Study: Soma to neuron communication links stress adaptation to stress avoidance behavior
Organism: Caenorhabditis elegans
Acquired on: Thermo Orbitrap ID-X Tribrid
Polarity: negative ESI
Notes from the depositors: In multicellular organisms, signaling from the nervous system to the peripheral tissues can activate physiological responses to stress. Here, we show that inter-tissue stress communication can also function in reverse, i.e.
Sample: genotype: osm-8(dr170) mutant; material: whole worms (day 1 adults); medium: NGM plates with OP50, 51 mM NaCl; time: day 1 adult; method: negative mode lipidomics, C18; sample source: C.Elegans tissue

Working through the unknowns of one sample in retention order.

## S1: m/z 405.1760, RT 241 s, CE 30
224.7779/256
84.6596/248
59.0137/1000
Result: Ion formula C18H29O10-; adduct and structure open. A better scan would help confirm this. Estimated probability 0.96. The spectrum may be mixed.
Peak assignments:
  59.0137 C2H3O2-

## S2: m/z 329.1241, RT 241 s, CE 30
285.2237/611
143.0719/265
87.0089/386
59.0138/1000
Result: Ion formula C15H21O8-; adduct and structure open. A better scan would help confirm this. Estimated probability 0.92. The spectrum may be mixed.
Peak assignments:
  59.0138 C2H3O2-
  87.0089 C3H3O3-
  143.0719 C7H11O3-

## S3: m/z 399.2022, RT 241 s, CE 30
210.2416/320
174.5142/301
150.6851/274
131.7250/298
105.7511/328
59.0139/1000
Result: Tentative composition C20H31O8-. This ion alone may not settle the call. Some main peaks are unassigned, so the spectrum may be mixed. The spectrum may be mixed.

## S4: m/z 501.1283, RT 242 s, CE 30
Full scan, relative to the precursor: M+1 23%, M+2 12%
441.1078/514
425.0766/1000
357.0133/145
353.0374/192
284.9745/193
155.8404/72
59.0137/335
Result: Neutral losses: C2H4O2 to 441.1078. No formula scored well. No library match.

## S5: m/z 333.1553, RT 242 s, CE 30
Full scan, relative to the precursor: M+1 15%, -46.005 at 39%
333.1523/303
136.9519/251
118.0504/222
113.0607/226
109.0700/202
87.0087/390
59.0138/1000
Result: Ion formula C15H25O8-; adduct and structure open. A better scan would help confirm this. Estimated probability 0.96.
Peak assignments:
  59.0138 C2H3O2-
  87.0087 C3H3O3-
  113.0607 C6H9O2-
  333.1523 C15H25O8- precursor

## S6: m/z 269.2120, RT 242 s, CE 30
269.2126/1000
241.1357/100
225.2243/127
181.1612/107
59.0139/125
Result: Tentative composition C16H29O3-. The spectrum may be mixed.

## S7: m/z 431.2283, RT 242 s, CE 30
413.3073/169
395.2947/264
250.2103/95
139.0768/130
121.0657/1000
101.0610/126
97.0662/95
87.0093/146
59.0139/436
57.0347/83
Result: Ion formula C21H35O9-; adduct and structure open. A better scan would help confirm this. Estimated probability 0.95. The spectrum may be mixed.
Peak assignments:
  57.0347 C3H5O-
  59.0139 C2H3O2-
  87.0093 C3H3O3-
  97.0662 C6H9O-
  101.0610 C5H9O2-
  121.0657 C8H9O-
  139.0768 C8H11O2-

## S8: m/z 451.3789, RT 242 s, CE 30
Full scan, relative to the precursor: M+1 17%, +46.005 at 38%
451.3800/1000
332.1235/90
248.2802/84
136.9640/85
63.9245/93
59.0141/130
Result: Ion formula C28H51O4-; adduct and structure open. A better scan would help confirm this.

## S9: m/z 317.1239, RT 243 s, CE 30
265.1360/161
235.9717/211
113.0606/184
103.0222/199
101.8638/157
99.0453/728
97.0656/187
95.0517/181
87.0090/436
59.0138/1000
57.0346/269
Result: Tentative composition C14H21O8-. Estimated probability 0.57. The spectrum may be mixed.
Peak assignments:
  57.0346 C3H5O-
  59.0138 C2H3O2-
  87.0090 C3H3O3-
  97.0656 C6H9O-
  99.0453 C5H7O2-
  113.0606 C6H9O2-

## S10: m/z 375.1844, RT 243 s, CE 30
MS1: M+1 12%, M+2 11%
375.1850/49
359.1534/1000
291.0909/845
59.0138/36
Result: Ranked ion formulas (unconfirmed): C18H31O6S-, score 0.39. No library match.

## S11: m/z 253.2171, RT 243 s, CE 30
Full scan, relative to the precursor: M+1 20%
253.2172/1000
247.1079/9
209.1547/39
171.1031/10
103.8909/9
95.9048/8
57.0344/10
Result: Likely formula C16H30O2 ([M-H]-, ion C16H29O2-). A better scan would help confirm this. Estimated probability 0.72.
Peak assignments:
  57.0344 C3H5O-
  209.1547 C13H21O2-
  253.2172 C16H29O2- precursor

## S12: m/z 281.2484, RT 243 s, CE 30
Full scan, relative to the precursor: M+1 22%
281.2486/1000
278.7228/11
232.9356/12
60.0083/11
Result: Tentative composition C18H33O2-. A better scan would help confirm this.

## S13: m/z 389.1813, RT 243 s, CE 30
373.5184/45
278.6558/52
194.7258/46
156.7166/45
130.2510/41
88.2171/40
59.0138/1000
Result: Ion formula C18H29O9-; adduct and structure open. A better scan would help confirm this. Estimated probability 0.96. The spectrum may be mixed.
Peak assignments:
  59.0138 C2H3O2-

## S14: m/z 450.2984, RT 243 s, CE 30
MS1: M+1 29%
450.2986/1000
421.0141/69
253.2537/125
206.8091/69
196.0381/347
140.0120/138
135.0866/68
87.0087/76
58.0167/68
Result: Ion formula C22H45NO6P-; adduct and structure open. A better scan would help confirm this. Estimated probability 0.98.
Peak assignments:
  87.0087 C3H3O3-
  140.0120 C2H7NO4P-
  196.0381 C5H11NO5P-
  253.2537 C17H33O-
  450.2986 C22H45NO6P- precursor

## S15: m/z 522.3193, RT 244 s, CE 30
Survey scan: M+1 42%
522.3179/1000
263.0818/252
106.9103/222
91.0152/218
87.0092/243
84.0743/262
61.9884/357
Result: Tentative composition C25H49NO8P-. A better scan would help confirm this.

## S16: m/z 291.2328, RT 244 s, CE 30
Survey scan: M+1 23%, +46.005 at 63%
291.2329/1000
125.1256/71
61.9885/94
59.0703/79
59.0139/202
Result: Ion formula C19H31O2-; adduct and structure open. A better scan would help confirm this.

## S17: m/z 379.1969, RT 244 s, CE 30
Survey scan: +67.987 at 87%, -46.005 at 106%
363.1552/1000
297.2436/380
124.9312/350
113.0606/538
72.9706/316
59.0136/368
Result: Tentative composition C17H31O9-. This ion alone may not settle the call. Some main peaks are unassigned, so the spectrum may be mixed.

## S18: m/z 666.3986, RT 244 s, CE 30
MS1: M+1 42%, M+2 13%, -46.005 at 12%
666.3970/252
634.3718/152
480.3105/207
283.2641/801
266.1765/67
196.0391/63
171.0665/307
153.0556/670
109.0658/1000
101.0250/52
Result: No formula scored well. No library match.

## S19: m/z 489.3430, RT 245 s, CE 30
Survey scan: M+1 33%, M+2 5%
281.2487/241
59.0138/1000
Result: Tentative composition C26H49O8-. A better scan would help confirm this. Estimated probability 0.77.
Peak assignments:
  59.0138 C2H3O2-
  281.2487 C18H33O2-

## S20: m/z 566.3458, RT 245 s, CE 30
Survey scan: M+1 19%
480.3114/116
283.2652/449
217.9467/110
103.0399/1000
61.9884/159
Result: Tentative composition C27H53NO9P-. Estimated probability 0.56.
Peak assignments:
  103.0399 C4H7O3-

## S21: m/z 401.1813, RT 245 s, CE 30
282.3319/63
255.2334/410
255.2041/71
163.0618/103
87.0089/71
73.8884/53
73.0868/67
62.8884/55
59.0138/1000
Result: Tentative composition C19H29O9-. A better scan would help confirm this. Estimated probability 0.87. The spectrum may be mixed.
Peak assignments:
  59.0138 C2H3O2-
  87.0089 C3H3O3-
  163.0618 C6H11O5-

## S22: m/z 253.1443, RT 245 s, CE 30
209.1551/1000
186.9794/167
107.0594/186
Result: Likely formula C14H22O4 ([M-H]-, ion C14H21O4-). Estimated probability 0.86. The spectrum may be mixed.
Peak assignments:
  209.1551 C13H21O2-
Chance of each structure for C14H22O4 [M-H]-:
  C=C1C(=O)OC(CCCCCCCC)C1C(=O)O (26%)
  4-methyl-2-octyl-5-oxo-2H-furan-3-carboxylic acid, CCCCCCCCC1OC(=O)C(C)=C1C(=O)O (3%)
  not listed (71%)

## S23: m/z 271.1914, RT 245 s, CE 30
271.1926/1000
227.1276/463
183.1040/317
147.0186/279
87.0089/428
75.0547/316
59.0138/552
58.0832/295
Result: Ion formula C15H27O4-; adduct and structure open. A better scan would help confirm this. The spectrum may be mixed.

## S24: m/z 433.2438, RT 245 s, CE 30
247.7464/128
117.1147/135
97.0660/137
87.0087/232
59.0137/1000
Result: Tentative composition C21H37O9-. Estimated probability 0.85. The spectrum may be mixed.
Peak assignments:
  59.0137 C2H3O2-
  87.0087 C3H3O3-
  97.0660 C6H9O-

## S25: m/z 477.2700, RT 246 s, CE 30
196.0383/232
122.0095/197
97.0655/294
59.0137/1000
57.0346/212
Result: No formula scored well. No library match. The spectrum may be mixed.
